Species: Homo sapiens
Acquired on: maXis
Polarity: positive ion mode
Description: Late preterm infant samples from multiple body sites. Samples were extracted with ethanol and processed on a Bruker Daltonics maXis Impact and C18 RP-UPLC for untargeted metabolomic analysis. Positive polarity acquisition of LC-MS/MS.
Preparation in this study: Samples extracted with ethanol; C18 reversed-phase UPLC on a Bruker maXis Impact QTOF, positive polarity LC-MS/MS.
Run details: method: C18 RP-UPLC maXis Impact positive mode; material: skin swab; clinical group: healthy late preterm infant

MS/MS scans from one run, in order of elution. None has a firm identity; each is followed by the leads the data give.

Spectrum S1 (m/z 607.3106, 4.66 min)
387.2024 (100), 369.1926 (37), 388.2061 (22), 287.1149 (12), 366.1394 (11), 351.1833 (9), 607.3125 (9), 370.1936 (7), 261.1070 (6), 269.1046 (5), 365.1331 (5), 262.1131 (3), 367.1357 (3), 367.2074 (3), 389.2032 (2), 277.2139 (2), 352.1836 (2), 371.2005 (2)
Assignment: Ion formula probably C33H43N4O7+. This scan alone may not settle the call. Confidence 0.72.
Peak assignments: 261.1070 C10H17N2O6+; 365.1331 C17H21N2O7+; 387.2024 C20H27N4O4+; 607.3125 C33H43N4O7+ precursor

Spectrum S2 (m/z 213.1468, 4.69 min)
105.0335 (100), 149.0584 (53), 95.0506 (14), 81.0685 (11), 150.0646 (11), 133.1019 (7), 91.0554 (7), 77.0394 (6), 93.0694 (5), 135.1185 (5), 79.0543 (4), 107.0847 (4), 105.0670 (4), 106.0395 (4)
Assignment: Composition C12H21O3+; not identified further. This scan alone may not settle the call. Confidence 0.95.
Peak assignments: 77.0394 C6H5+ loss of C6H16O3; 79.0543 C6H7+ loss of C6H14O3; 81.0685 C6H9+ loss of C6H12O3; 91.0554 C7H7+ loss of C5H14O3; 93.0694 C7H9+ loss of C5H12O3; 95.0506 C6H7O+ loss of C6H14O2; 105.0335 C7H5O+ loss of C5H16O2; 107.0847 C8H11+ loss of C4H10O3; 133.1019 C10H13+ loss of C2H8O3; 135.1185 C10H15+ loss of C2H6O3

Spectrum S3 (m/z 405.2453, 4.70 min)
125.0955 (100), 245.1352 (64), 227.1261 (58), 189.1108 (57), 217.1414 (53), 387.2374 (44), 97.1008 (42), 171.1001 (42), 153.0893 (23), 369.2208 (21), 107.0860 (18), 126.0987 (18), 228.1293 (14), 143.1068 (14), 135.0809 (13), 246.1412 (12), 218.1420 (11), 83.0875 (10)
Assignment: Ion formula probably C20H37O8+.
Peak assignments: 83.0875 C6H11+; 97.1008 C7H13+; 107.0860 C8H11+; 125.0955 C8H13O+; 135.0809 C9H11O+; 143.1068 C8H15O2+; 171.1001 C9H15O3+; 189.1108 C9H17O4+; 217.1414 C11H21O4+ loss of C9H16O4; 227.1261 C12H19O4+ loss of C8H18O4; 387.2374 C20H35O7+ loss of H2O

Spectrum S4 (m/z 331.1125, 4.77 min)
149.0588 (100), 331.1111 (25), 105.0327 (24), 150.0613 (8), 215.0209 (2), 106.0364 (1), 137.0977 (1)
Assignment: C16H20NaO6+; most likely C16H20O6 as [M+Na]+. No structure assigned. Confidence 0.84.
Structure candidates for C16H20O6 [M+Na]+, most likely first: 2-[2-(2-prop-2-enoyloxyethoxy)ethoxy]ethyl benzoate, C=CC(=O)OCCOCCOCCOC(=O)c1ccccc1 0.09; CCOC(=O)CC1(C2(c3ccccc3)OCCO2)OCCO1 0.08; none of these 0.83

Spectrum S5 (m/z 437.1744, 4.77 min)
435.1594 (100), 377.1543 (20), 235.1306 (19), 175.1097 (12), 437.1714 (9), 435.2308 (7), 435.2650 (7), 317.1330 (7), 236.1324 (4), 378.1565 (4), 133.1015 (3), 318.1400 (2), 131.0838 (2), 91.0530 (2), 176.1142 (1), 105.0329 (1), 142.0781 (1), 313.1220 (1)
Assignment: C20H30NaO9+; most likely C20H30O9 as [M+Na]+. No structure assigned.

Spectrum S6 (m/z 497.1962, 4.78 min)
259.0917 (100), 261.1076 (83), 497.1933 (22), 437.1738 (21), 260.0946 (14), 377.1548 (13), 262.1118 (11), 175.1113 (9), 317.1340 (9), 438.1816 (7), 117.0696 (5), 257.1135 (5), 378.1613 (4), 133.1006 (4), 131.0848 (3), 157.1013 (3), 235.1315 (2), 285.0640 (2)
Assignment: C22H34NaO11+; most likely C22H34O11 as [M+Na]+. No structure assigned. This scan alone may not settle the call. Confidence 0.88.
Peak assignments: 117.0696 C9H9+; 257.1135 C14H18NaO3+; 259.0917 C13H16NaO4+; 261.1076 C13H18NaO4+; 317.1340 C16H22NaO5+ loss of C6H12O6; 377.1548 C18H26NaO7+ loss of C4H8O4; 437.1738 C20H30NaO9+ loss of C2H4O2

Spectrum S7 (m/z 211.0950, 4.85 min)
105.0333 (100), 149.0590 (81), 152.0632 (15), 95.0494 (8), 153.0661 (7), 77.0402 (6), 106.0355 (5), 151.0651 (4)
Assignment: Likely 2-(2-Hydroxyethoxy)ethyl benzoate, O=C(OCCOCCO)c1ccccc1 (C11H14O4, [M+H]+). Likely class: Benzene and substituted derivatives. Confidence 0.74.
Peak assignments: 77.0402 C6H5+ phenyl; 95.0494 C6H7O+ loss of C5H8O3; 105.0333 C7H5O+ benzoyl; 149.0590 C9H9O2+ (piece *CCOC(=O)c1ccccc1)
Structure candidates for C11H14O4 [M+H]+, most likely first: 2-(2-Hydroxyethoxy)ethyl benzoate, O=C(OCCOCCO)c1ccccc1 0.74; none of these 0.26

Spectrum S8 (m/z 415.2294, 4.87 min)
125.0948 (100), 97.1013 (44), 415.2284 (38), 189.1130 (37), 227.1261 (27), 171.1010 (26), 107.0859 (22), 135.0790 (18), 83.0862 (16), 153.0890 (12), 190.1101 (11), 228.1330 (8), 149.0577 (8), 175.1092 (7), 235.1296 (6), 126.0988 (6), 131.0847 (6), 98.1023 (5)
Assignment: Composition C21H35O8+; not identified further. This scan alone may not settle the call. Confidence 0.90.
Peak assignments: 83.0862 C6H11+; 97.1013 C7H13+; 107.0859 C8H11+; 125.0948 C8H13O+; 131.0847 C10H11+; 135.0790 C9H11O+; 171.1010 C9H15O3+; 189.1130 C9H17O4+; 227.1261 C12H19O4+ loss of C9H16O4

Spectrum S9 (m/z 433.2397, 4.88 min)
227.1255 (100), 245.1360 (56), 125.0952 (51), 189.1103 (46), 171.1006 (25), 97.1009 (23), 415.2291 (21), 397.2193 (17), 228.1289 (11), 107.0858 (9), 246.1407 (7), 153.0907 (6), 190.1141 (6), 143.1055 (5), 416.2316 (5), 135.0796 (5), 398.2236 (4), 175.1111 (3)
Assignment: Ion formula probably C21H37O9+.
Peak assignments: 97.1009 C7H13+; 107.0858 C8H11+; 125.0952 C8H13O+; 135.0796 C9H11O+; 143.1055 C8H15O2+; 153.0907 C9H13O2+; 171.1006 C9H15O3+; 189.1103 C9H17O4+; 227.1255 C12H19O4+; 245.1360 C12H21O5+ loss of C9H16O4; 397.2193 C21H33O7+ loss of 2 H2O; 415.2291 C21H35O8+ loss of H2O

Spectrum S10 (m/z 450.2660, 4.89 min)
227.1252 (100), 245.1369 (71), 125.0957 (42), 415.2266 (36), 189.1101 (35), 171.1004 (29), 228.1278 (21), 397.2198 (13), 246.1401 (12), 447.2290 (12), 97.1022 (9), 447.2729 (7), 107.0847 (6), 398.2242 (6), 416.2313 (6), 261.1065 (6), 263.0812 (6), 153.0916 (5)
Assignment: Composition C21H40NO9+; not identified further. This scan alone may not settle the call.

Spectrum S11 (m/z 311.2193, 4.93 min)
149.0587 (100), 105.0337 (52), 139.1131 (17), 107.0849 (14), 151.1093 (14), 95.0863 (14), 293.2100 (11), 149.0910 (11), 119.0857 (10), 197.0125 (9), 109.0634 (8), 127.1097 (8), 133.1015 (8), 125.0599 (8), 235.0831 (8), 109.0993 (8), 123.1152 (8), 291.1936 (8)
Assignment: C18H31O4+; most likely C18H30O4 as [M+H]+. No structure assigned. Confidence 0.74.
Peak assignments: 95.0863 C7H11+; 105.0337 C7H5O+; 107.0849 C8H11+; 109.0634 C7H9O+; 119.0857 C9H11+ loss of C9H20O4; 123.1152 C9H15+ loss of C9H16O4; 125.0599 C7H9O2+ loss of C11H22O2; 133.1015 C10H13+ loss of C8H18O4; 139.1131 C9H15O+ loss of C9H16O3; 149.0587 C9H9O2+ loss of C9H22O2; 293.2100 C18H29O3+ loss of H2O

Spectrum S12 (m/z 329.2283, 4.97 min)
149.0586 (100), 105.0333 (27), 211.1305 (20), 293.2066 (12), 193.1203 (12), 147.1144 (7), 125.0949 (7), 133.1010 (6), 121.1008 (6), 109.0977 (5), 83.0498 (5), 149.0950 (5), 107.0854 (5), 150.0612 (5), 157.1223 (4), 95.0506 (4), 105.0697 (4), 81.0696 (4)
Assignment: A weak lead: FA 18:2;O3, C18H32O5, [M+H]+. Confidence 0.57.
Peak assignments: 83.0498 C5H7O+; 95.0506 C6H7O+; 105.0333 C7H5O+; 107.0854 C8H11+; 121.1008 C9H13+; 125.0949 C8H13O+; 133.1010 C10H13+ loss of C8H20O5; 149.0586 C9H9O2+ loss of C9H24O3; 149.0950 C10H13O+ loss of C8H20O4; 157.1223 C9H17O2+ loss of C9H16O3

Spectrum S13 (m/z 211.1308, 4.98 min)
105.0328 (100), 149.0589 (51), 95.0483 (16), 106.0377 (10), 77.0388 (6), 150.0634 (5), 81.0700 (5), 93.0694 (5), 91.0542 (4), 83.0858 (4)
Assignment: C12H19O3+; most likely C12H18O3 as [M+H]+. No structure assigned. This scan alone may not settle the call. Confidence 0.72.
Peak assignments: 77.0388 C6H5+ loss of C6H14O3; 81.0700 C6H9+ loss of C6H10O3; 91.0542 C7H7+ loss of C5H12O3; 93.0694 C7H9+ loss of C5H10O3; 95.0483 C6H7O+ loss of C6H12O2; 105.0328 C7H5O+ loss of C5H14O2; 149.0589 C9H9O2+ loss of C3H10O

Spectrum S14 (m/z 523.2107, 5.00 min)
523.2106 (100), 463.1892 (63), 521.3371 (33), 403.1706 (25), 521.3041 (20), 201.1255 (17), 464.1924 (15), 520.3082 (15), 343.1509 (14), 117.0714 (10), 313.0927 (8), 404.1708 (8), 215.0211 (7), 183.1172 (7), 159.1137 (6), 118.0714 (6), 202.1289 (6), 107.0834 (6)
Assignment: C24H36NaO11+; most likely C24H36O11 as [M+Na]+. No structure assigned. Confidence 0.71.
Peak assignments: 117.0714 C9H9+; 183.1172 C14H15+; 215.0211 C8H7O7+; 343.1509 C18H24NaO5+ loss of C6H12O6; 403.1706 C20H28NaO7+ loss of C4H8O4; 463.1892 C22H32NaO9+ loss of C2H4O2; 523.2106 C24H36NaO11+ precursor

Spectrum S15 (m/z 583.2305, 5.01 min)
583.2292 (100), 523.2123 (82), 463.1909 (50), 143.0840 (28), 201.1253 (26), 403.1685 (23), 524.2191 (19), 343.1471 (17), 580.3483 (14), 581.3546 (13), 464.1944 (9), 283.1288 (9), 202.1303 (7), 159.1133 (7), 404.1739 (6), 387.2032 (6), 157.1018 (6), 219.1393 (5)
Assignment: Precursor loses C2H4O2 to 523.2123, C6H12O6 to 403.1685. Formula: undetermined. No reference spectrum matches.

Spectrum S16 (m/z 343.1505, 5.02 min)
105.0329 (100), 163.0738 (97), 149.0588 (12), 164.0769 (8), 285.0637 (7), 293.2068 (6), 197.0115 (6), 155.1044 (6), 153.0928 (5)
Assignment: Tentatively Di(propylene glycol) dibenzoate, CC(COCC(C)OC(=O)c1ccccc1)OC(=O)c1ccccc1 or a related isomer (C20H22O5, [M+H]+). This scan alone may not settle the call. Confidence 0.67.
Peak assignments: 105.0329 C7H5O+; 149.0588 C9H9O2+ loss of C11H14O3; 153.0928 C9H13O2+ loss of C11H10O3; 163.0738 C10H11O2+ loss of C10H12O3
Structure candidates for C20H22O5 [M+H]+, most likely first: Di(propylene glycol) dibenzoate, CC(COCC(C)OC(=O)c1ccccc1)OC(=O)c1ccccc1 0.40; 3-(3-benzoyloxypropoxy)propyl benzoate, O=C(OCCCOCCCOC(=O)c1ccccc1)c1ccccc1 0.18; 2-(2-benzoyloxypropoxy)propyl benzoate, CC(COC(=O)c1ccccc1)OCC(C)OC(=O)c1ccccc1 0.10; 3-(2-benzoyloxypropoxy)propyl benzoate, CC(COCCCOC(=O)c1ccccc1)OC(=O)c1ccccc1 0.09; none of these 0.23

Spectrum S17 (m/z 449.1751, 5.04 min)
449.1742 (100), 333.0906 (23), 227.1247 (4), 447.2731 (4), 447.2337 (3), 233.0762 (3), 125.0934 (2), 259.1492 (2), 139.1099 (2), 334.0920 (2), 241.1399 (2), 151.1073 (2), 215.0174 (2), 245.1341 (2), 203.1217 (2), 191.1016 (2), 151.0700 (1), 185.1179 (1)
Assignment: Ion formula probably C21H30NaO9+. This scan alone may not settle the call.

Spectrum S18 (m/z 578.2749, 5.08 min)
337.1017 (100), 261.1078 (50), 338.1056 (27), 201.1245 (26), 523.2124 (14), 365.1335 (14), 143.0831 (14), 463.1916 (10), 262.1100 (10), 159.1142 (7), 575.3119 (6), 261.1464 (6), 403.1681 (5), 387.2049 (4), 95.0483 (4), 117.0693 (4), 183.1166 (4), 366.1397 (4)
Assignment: Ion formula probably C26H44NO13+. This scan alone may not settle the call.

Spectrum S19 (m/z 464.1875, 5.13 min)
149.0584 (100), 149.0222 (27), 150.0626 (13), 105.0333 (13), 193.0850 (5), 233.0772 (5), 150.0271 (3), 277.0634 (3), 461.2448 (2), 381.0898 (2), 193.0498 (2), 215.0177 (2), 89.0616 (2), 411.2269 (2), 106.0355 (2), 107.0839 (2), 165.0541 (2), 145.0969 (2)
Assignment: C23H30NO9+; most likely C23H26O9 as [M+NH4]+. No structure assigned. This scan alone may not settle the call. Confidence 0.83.
Peak assignments: 105.0333 C7H5O+; 149.0222 C8H5O3+; 149.0584 C9H9O2+; 193.0850 C11H13O3+
Structure candidates for C23H26O9 [M+NH4]+, most likely first: O=C(OCCOCCOC(=O)c1ccccc1C(=O)OCCOCCO)c1ccccc1 (in silico) 0.07; O=C(OCCOCCOCCOCCOC(=O)c1ccccc1C(=O)O)c1ccccc1 (in silico) 0.06; none of these 0.87

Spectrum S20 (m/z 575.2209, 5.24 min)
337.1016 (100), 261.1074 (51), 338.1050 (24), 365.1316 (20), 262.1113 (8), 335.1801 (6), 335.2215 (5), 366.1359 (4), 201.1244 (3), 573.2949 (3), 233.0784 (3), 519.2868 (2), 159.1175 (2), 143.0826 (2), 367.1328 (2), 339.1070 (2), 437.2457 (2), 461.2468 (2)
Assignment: Ion formula probably C31H36NaO9+. Confidence 0.60.
Peak assignments: 261.1074 C13H18NaO4+; 337.1016 C18H18NaO5+

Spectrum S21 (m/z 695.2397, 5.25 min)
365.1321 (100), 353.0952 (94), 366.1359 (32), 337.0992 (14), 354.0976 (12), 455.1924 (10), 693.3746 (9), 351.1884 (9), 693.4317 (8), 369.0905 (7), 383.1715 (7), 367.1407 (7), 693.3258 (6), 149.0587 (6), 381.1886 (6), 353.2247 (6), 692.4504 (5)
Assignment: Tentative formulas, best first: C29H43O19+ 0.42. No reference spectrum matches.

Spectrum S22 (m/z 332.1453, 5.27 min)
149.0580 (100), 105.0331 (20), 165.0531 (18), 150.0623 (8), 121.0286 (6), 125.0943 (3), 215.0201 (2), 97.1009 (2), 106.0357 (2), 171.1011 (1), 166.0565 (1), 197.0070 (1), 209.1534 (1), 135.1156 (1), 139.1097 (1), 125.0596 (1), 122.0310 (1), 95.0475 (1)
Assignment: Ion formula probably C18H22NO5+. Some main peaks are unassigned, so the spectrum may be mixed.

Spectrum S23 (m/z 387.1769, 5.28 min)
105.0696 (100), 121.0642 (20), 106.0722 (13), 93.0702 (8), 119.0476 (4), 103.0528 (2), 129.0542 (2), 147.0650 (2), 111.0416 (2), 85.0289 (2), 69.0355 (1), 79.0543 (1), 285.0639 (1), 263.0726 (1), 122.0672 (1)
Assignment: Tentatively Cc1ccc(C2OC3COC(c4ccc(C)cc4)OC3C(C(O)CO)O2)cc1 (C22H26O6, [M+H]+). Confidence 0.51.
Peak assignments: 93.0702 C7H9+; 105.0696 C8H9+; 119.0476 C8H7O+; 121.0642 C8H9O+
Structure candidates for C22H26O6 [M+H]+, most likely first: Cc1ccc(C2OC3COC(c4ccc(C)cc4)OC3C(C(O)CO)O2)cc1 0.51; Cc1ccc(C2OCC(C3OC(c4ccc(C)cc4)OC3C(O)CO)O2)cc1 0.05; Cc1ccc(C2OCC(C(O)C(O)C3COC(c4ccc(C)cc4)O3)O2)cc1 0.04; none of these 0.40

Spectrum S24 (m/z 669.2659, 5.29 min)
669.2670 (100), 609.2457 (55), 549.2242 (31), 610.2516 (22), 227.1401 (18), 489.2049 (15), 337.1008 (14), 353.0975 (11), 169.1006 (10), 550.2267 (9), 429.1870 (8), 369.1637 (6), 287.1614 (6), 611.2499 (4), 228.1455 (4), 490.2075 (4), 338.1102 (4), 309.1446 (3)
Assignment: Ion formula probably C30H46NaO15+. This scan alone may not settle the call. Confidence 0.65.
Peak assignments: 227.1401 C14H20NaO+; 309.1446 C18H22NaO3+; 369.1637 C20H26NaO5+; 429.1870 C22H30NaO7+; 489.2049 C24H34NaO9+ loss of C6H12O6; 549.2242 C24H37O14+ loss of C6H9NaO; 609.2457 C28H42NaO13+ loss of C2H4O2; 669.2670 C30H46NaO15+ precursor

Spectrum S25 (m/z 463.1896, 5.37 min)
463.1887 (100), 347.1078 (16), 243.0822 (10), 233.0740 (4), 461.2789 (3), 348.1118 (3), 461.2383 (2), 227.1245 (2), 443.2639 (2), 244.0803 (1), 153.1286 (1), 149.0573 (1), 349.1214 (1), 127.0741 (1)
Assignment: Ion formula probably C22H32NaO9+. Confidence 0.80.
Peak assignments: 149.0573 C7H10NaO2+; 153.1286 C10H17O+; 227.1245 C10H20NaO4+; 347.1078 C16H20NaO7+ loss of C6H12O2
